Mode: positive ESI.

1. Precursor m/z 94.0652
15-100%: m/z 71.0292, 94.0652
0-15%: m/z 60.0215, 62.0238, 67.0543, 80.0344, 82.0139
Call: Ion formula probably C6H8N+. The call may need more than this one scan. Collision energy 25.

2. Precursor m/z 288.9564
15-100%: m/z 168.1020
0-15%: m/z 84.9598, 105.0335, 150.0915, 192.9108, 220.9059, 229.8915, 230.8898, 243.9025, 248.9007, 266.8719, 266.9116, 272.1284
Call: Reads as inorganic or metal-containing ion. Collision energy 25.

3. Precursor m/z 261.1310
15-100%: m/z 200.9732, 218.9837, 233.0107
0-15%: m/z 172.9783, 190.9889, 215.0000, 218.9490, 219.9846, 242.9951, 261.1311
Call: Ion formula probably C10H22NaO6+. This ion alone may not settle the call. Much of the strong signal is not assigned to this ion. Collision energy 25.

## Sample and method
Organism listed for the study: Homo sapiens
Title: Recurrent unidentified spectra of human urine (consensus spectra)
